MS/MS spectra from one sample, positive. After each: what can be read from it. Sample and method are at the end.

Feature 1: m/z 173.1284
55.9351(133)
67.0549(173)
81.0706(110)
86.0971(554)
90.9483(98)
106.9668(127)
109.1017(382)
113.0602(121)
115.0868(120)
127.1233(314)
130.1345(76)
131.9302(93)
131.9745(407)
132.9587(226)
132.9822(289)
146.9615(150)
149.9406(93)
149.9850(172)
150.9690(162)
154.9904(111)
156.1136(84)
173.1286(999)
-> C8H17N2O2+; most likely C8H16N2O2 as [M+H]+. No structure assigned. Retention 4.7 min.

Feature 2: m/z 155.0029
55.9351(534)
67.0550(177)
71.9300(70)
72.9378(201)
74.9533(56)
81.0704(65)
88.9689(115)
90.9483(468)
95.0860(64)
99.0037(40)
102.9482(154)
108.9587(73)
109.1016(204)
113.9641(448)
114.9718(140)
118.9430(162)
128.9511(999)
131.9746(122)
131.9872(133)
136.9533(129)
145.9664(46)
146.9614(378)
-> Reads as inorganic or metal-containing ion. Estimated probability 0.80. Retention 4.8 min.

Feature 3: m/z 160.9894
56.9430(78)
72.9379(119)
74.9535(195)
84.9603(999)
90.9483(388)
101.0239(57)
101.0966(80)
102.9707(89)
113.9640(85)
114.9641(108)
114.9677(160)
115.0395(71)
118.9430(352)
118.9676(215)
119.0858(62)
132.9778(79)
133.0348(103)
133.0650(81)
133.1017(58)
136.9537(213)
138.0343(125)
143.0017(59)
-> Reads as inorganic or metal-containing ion. Estimated probability 0.80. Retention 4.7 min.

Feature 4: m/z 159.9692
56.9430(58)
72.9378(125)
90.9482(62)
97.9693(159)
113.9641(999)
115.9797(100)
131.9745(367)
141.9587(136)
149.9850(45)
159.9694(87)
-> Reads as inorganic or metal-containing ion. Estimated probability 0.80. Retention 4.7 min.

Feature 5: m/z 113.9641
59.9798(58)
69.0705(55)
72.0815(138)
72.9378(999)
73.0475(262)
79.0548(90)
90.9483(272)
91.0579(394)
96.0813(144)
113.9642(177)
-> Probably not a sample metabolite as such: iron adduct ion, FeC2H4NO+. Estimated probability 0.97. Retention 4.6 min.

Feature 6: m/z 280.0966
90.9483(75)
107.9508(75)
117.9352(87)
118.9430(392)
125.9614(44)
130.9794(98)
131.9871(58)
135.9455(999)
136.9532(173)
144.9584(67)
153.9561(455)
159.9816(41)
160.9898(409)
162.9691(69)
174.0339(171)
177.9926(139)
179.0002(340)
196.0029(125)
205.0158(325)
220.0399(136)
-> Probably not a sample metabolite as such: iron adduct ion, FeC10H24O5+. Estimated probability 0.96. Retention 4.8 min.

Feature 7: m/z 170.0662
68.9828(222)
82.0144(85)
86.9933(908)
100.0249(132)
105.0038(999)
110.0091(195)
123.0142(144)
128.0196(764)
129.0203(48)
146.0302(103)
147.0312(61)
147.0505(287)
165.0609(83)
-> Probably not a sample metabolite as such: magnesium adduct ion, MgC6H12NO3+. Estimated probability 0.86. Retention 4.8 min.

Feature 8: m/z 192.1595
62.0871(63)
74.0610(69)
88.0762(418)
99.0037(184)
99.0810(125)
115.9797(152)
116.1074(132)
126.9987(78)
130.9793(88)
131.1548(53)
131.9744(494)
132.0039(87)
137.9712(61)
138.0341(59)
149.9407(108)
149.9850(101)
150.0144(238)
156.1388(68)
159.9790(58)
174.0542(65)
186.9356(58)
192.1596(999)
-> Tentative composition C9H22NO3+. Retention 4.7 min.

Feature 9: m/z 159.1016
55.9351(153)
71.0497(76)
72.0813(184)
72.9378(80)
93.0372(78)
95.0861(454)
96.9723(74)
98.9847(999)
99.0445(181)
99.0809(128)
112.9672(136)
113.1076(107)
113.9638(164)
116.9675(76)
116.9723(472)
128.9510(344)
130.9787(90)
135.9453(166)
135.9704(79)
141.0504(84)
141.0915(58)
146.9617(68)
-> C8H15O3+; most likely C8H14O3 as [M+H]+. No structure assigned. Much of the strong signal is not assigned to this ion. Retention 4.7 min.

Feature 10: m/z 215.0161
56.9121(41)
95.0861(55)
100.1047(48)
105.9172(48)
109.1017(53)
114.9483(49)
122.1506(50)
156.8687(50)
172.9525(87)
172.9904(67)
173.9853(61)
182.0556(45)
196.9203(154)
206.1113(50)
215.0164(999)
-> Reads as inorganic or metal-containing ion. This scan alone may not settle the call. Estimated probability 0.78. Retention 4.7 min.

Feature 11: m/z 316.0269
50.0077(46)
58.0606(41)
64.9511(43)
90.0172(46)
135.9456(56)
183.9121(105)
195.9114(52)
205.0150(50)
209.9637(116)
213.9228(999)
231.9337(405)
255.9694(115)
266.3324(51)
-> Reads as inorganic or metal-containing ion. Estimated probability 0.80. Retention 4.8 min.

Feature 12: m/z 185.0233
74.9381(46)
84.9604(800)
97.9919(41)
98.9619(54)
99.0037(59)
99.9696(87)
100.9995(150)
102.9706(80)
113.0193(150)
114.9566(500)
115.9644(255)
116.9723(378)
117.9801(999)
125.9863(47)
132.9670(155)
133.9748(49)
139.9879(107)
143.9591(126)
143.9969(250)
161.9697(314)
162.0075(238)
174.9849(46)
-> Reads as inorganic or metal-containing ion. Estimated probability 0.80. Retention 4.8 min.

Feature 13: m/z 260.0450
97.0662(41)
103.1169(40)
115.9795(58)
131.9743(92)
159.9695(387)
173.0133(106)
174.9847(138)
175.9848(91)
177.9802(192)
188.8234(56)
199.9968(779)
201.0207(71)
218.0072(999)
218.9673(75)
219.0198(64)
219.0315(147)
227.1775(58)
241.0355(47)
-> Probably not a sample metabolite as such: iron adduct ion, FeC8H16N2O4+. Estimated probability 0.77. Retention 4.7 min.

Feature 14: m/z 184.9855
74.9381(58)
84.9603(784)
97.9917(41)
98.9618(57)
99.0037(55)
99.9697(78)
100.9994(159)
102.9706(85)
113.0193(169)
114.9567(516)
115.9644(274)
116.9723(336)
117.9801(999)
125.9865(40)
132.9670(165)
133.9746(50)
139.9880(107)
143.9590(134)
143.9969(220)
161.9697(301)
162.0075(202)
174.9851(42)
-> Reads as inorganic or metal-containing ion. Estimated probability 0.80. Retention 4.7 min.

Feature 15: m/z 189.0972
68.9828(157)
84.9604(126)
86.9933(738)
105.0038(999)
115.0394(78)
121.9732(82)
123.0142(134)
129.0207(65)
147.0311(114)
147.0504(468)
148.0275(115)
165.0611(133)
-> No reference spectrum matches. No formula scored well. Precursor loses C3H6 to 147.0504. Retention 4.7 min.

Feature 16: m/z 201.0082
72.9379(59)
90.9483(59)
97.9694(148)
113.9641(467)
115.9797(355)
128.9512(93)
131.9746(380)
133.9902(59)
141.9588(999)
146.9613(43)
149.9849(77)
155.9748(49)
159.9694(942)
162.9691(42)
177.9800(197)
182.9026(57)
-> Reads as inorganic or metal-containing ion. Estimated probability 0.80. Retention 4.7 min.

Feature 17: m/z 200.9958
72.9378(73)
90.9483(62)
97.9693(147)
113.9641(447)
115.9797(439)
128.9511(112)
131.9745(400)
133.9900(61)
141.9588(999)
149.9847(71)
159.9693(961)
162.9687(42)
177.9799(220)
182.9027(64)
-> Reads as inorganic or metal-containing ion. Estimated probability 0.80. Retention 4.7 min.

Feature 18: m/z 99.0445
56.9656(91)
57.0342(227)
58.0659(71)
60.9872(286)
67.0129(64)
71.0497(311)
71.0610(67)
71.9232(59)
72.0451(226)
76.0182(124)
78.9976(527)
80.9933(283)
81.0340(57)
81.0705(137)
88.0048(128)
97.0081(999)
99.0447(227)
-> Tentative composition C5H7O2+. May be an in-source fragment. Retention 4.8 min.

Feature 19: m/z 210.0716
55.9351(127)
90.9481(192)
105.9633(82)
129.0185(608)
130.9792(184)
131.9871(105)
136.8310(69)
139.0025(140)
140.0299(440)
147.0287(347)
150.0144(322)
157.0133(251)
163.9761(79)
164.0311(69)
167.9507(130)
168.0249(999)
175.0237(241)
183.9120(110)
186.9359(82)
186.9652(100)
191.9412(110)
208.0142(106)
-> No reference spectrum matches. No formula scored well. Precursor loses C3H6 to 168.0249. Retention 4.7 min.

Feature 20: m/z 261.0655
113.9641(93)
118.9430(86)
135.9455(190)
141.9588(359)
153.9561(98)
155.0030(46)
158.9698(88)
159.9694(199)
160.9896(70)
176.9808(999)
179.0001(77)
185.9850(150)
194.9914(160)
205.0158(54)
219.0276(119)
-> Probably not a sample metabolite as such: iron adduct ion, FeC10H18N2ONa+. Estimated probability 0.95. Retention 4.8 min.

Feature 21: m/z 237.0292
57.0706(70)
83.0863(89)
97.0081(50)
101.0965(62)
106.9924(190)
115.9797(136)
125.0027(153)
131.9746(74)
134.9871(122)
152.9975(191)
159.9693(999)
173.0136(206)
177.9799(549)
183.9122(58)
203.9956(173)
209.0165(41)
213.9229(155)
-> Probably not a sample metabolite as such: iron adduct ion, FeC7H14N2O2Na+. Estimated probability 0.71. Retention 4.6 min.

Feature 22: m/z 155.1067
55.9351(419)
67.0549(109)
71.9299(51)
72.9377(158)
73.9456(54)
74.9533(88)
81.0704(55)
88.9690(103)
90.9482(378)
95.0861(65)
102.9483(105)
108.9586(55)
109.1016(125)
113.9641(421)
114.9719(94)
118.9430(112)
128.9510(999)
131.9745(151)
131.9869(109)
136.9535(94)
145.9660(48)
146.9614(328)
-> Tentative composition C9H15O2+. The call may need more than this one scan. Much of the strong signal is not assigned to this ion. Retention 4.7 min.

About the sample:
Organism or sample type: Gossypium
Instrument: Q Exactive
Preparation in this study: C18 reversed-phase UPLC on a Thermo Q Exactive, positive polarity, data-dependent MS/MS.
Method: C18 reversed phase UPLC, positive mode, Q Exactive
Material: cotton leaves
Study: Massive Cotton pos gutcontent faeces
